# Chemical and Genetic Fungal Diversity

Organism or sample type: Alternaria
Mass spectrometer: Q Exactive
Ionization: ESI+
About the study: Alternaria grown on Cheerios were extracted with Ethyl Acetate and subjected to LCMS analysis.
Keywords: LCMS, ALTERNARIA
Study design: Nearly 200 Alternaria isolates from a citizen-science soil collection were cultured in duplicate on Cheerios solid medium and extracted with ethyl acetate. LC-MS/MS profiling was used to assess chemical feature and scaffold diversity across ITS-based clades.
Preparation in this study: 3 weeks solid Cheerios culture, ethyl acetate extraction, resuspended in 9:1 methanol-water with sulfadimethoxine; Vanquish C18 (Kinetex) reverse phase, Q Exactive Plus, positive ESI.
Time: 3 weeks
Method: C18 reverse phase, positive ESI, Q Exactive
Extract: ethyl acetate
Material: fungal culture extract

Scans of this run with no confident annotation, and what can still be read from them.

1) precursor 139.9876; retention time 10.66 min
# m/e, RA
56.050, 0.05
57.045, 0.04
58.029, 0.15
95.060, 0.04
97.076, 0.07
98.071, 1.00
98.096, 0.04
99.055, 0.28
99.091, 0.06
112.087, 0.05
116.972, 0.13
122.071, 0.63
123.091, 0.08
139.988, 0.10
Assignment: Not annotated.

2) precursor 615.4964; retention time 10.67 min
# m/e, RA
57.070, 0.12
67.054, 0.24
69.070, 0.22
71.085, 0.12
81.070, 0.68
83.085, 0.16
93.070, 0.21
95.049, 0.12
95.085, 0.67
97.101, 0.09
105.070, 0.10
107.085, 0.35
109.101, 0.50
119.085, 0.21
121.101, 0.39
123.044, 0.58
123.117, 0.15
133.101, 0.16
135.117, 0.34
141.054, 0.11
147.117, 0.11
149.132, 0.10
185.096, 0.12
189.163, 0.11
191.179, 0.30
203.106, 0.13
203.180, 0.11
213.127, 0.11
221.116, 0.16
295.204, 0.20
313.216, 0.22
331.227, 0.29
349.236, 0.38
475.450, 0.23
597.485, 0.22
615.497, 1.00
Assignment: The ion is C39H67O5+. A better scan would help confirm this.
Annotated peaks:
  57.070: C4H9+
  67.054: C5H7+
  69.070: C5H9+
  71.085: C5H11+
  81.070: C6H9+
  83.085: C6H11+
  93.070: C7H9+
  95.049: C6H7O+
  95.085: C7H11+
  97.101: C7H13+
  105.070: C8H9+
  107.085: C8H11+
  109.101: C8H13+
  119.085: C9H11+
  123.044: C7H7O2+
  123.117: C9H15+
  133.101: C10H13+
  135.117: C10H15+
  141.054: C7H9O3+
  147.117: C11H15+
  149.132: C11H17+
  185.096: C13H13O+
  189.163: C14H21+
  191.179: C14H23+
  203.106: C13H15O2+
  203.180: C15H23+
  213.127: C15H17O+
  221.116: C13H17O3+
  313.216: C21H29O2+
  331.227: C21H31O3+
  349.236: C21H33O4+
  475.450: C32H59O2+
  597.485: C39H65O4+ (H2O lost)
  615.497: C39H67O5+ precursor

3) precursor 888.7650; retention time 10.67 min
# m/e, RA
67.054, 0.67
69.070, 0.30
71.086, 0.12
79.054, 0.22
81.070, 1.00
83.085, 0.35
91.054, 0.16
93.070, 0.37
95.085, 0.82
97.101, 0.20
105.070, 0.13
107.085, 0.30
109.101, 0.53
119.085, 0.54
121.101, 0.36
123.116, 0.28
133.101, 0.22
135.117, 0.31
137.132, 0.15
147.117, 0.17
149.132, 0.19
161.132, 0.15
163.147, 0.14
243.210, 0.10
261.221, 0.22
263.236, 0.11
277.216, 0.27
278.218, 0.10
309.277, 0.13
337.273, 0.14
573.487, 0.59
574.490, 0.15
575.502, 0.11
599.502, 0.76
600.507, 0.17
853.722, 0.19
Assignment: Tentative composition C55H102NO7+.
Annotated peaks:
  67.054: C5H7+
  69.070: C5H9+
  71.086: C5H11+
  79.054: C6H7+
  81.070: C6H9+
  83.085: C6H11+
  91.054: C7H7+
  93.070: C7H9+
  95.085: C7H11+
  97.101: C7H13+
  105.070: C8H9+
  107.085: C8H11+
  109.101: C8H13+
  119.085: C9H11+
  123.116: C9H15+
  133.101: C10H13+
  135.117: C10H15+
  137.132: C10H17+
  147.117: C11H15+
  149.132: C11H17+
  161.132: C12H17+
  163.147: C12H19+
  243.210: C18H27+
  261.221: C18H29O+
  263.236: C18H31O+
  277.216: C18H29O2+
  309.277: C20H37O2+
  337.273: C21H37O3+
  573.487: C37H65O4+
  575.502: C37H67O4+
  599.502: C39H67O4+

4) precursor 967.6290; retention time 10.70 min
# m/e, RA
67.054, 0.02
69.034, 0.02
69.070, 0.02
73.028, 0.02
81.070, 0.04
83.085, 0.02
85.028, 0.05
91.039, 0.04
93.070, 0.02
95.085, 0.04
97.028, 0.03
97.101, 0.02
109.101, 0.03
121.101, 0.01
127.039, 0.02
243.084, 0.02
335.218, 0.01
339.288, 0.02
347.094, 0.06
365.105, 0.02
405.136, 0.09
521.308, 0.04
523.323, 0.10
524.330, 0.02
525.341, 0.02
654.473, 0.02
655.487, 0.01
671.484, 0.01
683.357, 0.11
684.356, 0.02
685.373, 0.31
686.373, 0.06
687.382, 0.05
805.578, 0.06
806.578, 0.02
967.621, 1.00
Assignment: Neutral losses: C6H10O5 to 805.578. By mass alone: 127.039 C6H7O3+, 109.101 C8H13+, 97.101 C7H13+, 97.028 C5H5O2+, 95.085 C7H11+, 91.039 C3H7O3+, 85.028 C4H5O2+, 83.085 C6H11+, 81.070 C6H9+, 73.028 C3H5O2+, 69.070 C5H9+, 69.034 C4H5O+, 67.054 C5H7+.

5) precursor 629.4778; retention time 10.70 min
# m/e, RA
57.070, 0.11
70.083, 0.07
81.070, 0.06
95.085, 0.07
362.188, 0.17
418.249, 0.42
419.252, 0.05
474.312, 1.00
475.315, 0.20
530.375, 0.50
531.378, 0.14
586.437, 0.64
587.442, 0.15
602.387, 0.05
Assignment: By mass alone: 95.085 C7H11+, 81.070 C6H9+, 57.070 C4H9+.

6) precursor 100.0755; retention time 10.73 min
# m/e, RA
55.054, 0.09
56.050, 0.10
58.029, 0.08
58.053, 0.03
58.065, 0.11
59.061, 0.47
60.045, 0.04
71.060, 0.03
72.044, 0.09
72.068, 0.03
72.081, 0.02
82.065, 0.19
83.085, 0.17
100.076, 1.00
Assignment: The ion is C5H10NO+.
Annotated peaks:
  55.054: C4H7+ (CH3NO lost)
  56.050: C3H6N+ (C2H4O lost)
  58.029: C2H4NO+ (C3H6 lost)
  58.065: C3H8N+ (C2H2O lost)
  60.045: C2H6NO+ (C3H4 lost)
  72.044: C3H6NO+ (C2H4 lost)
  72.081: C4H10N+ (CO lost)
  82.065: C5H8N+ (H2O lost)
  100.076: C5H10NO+ precursor

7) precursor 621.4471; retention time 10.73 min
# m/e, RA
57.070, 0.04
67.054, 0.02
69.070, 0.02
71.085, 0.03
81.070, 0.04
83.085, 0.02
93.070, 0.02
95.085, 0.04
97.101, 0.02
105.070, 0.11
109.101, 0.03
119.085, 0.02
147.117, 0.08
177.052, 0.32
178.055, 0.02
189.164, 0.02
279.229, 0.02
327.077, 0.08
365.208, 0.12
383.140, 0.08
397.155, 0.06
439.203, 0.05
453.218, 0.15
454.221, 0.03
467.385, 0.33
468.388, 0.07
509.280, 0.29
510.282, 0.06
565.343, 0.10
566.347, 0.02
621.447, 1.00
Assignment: C38H62NaO5+; most likely C38H62O5 as [M+Na]+. No structure assigned.
Annotated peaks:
  57.070: C4H9+
  67.054: C5H7+
  69.070: C5H9+
  71.085: C5H11+
  81.070: C6H9+
  83.085: C6H11+
  93.070: C7H9+
  95.085: C7H11+
  97.101: C7H13+
  105.070: C8H9+
  109.101: C8H13+
  119.085: C9H11+
  147.117: C11H15+
  177.052: C8H10NaO3+
  189.164: C14H21+
  279.229: C16H32NaO2+
  365.208: C22H30NaO3+
  467.385: C30H52NaO2+
  621.447: C38H62NaO5+ precursor

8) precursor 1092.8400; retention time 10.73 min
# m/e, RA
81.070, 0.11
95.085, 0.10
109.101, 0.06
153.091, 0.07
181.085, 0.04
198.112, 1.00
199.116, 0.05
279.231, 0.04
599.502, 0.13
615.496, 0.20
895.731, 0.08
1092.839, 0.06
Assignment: By mass alone: 153.091 C9H13O2+, 109.101 C8H13+, 95.085 C7H11+, 81.070 C6H9+.

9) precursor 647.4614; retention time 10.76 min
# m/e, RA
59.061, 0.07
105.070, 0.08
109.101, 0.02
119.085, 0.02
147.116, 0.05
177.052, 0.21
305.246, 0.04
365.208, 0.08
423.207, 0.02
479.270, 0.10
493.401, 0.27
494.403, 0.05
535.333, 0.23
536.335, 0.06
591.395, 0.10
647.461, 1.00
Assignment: C40H64NaO5+; most likely C40H64O5 as [M+Na]+. No structure assigned. Another ion of the same compound would help confirm this.
Annotated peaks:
  105.070: C8H9+
  109.101: C8H13+
  119.085: C9H11+
  147.116: C11H15+
  177.052: C8H10NaO3+
  365.208: C22H30NaO3+
  493.401: C32H54NaO2+
  647.461: C40H64NaO5+ precursor

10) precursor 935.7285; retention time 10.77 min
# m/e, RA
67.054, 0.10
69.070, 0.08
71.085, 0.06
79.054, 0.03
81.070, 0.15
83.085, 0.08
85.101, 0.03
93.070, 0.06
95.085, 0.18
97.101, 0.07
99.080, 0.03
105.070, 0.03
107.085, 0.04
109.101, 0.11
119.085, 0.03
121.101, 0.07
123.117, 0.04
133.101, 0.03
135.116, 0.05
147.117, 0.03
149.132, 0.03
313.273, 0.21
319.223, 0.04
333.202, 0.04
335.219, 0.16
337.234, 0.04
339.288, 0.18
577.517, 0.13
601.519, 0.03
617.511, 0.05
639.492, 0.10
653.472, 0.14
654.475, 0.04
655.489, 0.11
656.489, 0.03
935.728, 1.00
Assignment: Tentative composition C57H100NaO8+.
Annotated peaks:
  67.054: C5H7+
  69.070: C5H9+
  71.085: C5H11+
  79.054: C6H7+
  81.070: C6H9+
  83.085: C6H11+
  85.101: C6H13+
  93.070: C7H9+
  95.085: C7H11+
  97.101: C7H13+
  99.080: C6H11O+
  105.070: C8H9+
  107.085: C8H11+
  109.101: C8H13+
  119.085: C9H11+
  123.117: C9H15+
  133.101: C10H13+
  135.116: C10H15+
  147.117: C11H15+
  149.132: C11H17+
  313.273: C19H37O3+
  319.223: C18H32NaO3+
  333.202: C18H30NaO4+
  335.219: C18H32NaO4+
  337.234: C18H34NaO4+
  339.288: C21H39O3+
  601.519: C39H69O4+
  653.472: C39H66NaO6+
  655.489: C39H68NaO6+
  935.728: C57H100NaO8+ precursor

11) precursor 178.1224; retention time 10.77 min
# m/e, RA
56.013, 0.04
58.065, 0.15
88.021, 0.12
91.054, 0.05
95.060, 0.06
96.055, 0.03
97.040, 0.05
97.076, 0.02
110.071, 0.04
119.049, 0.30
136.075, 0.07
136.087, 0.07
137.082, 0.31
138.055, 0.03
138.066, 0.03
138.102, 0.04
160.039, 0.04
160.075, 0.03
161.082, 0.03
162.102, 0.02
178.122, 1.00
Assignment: C11H16NO+; most likely C11H16NO as [M]+. No structure assigned.

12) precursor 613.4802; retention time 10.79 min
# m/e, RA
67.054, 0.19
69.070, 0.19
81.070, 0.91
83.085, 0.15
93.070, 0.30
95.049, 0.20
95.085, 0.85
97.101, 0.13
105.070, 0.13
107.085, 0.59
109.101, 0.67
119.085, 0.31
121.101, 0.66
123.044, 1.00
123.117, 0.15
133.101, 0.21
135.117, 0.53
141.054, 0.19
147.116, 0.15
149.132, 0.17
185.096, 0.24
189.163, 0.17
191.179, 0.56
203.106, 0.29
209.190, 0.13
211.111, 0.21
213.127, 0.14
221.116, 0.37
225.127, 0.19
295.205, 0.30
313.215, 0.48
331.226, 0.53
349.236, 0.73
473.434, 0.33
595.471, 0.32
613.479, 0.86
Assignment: Tentative composition C37H66NaO5+. Another ion of the same compound would help confirm this.
Annotated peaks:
  67.054: C5H7+
  69.070: C5H9+
  81.070: C6H9+
  83.085: C6H11+
  93.070: C7H9+
  95.049: C6H7O+
  95.085: C7H11+
  97.101: C7H13+
  105.070: C8H9+
  107.085: C8H11+
  109.101: C8H13+
  119.085: C9H11+
  123.044: C7H7O2+
  123.117: C9H15+
  133.101: C10H13+
  135.117: C10H15+
  141.054: C7H9O3+
  147.116: C11H15+
  149.132: C11H17+
  185.096: C13H13O+
  189.163: C14H21+
  191.179: C14H23+
  203.106: C13H15O2+
  209.190: C14H25O+
  211.111: C15H15O+
  213.127: C15H17O+
  221.116: C13H17O3+
  225.127: C16H17O+
  295.205: C21H27O+
  313.215: C21H29O2+
  331.226: C21H31O3+
  349.236: C21H33O4+
  473.434: C32H57O2+
  613.479: C37H66NaO5+ precursor

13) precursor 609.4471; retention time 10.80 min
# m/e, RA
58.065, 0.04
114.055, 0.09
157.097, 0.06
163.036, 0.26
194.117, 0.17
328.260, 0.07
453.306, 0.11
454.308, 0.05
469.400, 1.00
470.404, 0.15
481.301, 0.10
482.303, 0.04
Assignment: By mass alone: 157.097 C7H13N2O2+, 114.055 C5H8NO2+.

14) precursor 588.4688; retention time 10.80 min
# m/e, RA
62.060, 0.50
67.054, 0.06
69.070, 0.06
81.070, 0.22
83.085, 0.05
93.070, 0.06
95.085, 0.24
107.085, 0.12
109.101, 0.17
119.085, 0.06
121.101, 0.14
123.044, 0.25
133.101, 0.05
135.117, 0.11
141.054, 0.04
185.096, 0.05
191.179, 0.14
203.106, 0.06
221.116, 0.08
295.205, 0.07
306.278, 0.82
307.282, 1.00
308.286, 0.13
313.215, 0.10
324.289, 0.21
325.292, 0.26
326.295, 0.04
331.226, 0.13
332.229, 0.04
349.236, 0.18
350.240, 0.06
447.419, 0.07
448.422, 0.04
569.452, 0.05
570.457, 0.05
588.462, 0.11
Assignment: Tentative composition C37H63O5+. What was isolated is the M+1 isotope of that ion.

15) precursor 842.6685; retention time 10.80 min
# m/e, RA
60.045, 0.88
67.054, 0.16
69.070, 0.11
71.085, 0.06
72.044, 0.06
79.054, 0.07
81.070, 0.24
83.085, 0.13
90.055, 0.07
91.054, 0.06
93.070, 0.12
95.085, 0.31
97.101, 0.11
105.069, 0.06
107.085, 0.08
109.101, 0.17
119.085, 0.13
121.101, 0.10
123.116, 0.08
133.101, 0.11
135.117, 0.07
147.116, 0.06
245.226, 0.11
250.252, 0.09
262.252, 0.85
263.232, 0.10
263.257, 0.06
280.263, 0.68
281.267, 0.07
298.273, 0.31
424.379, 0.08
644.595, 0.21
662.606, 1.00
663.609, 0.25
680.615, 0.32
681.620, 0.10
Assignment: Probably HexCer 42:2;O4, C48H91NO10, as [M+H]+.
Annotated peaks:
  60.045: C2H6NO+
  67.054: C5H7+
  69.070: C5H9+
  71.085: C5H11+
  72.044: C3H6NO+
  79.054: C6H7+
  81.070: C6H9+
  83.085: C6H11+
  90.055: C3H8NO2+
  91.054: C7H7+
  93.070: C7H9+
  95.085: C7H11+
  97.101: C7H13+
  105.069: C8H9+
  107.085: C8H11+
  109.101: C8H13+
  119.085: C9H11+
  123.116: C9H15+
  133.101: C10H13+
  135.117: C10H15+
  147.116: C11H15+
  245.226: C18H29+
  250.252: C17H32N+
  262.252: C18H32N+
  280.263: C18H34NO+
  298.273: C18H36NO2+
  424.379: C26H50NO3+
  644.595: C42H78NO3+
  662.606: C42H80NO4+
  680.615: C42H82NO5+

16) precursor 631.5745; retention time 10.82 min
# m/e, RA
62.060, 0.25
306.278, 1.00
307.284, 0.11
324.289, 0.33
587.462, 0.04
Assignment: By mass alone: 62.060 C2H8NO+. Candidate ion formulas, none certain: C40H75N2O3+ (score 0.46, explains 70%).
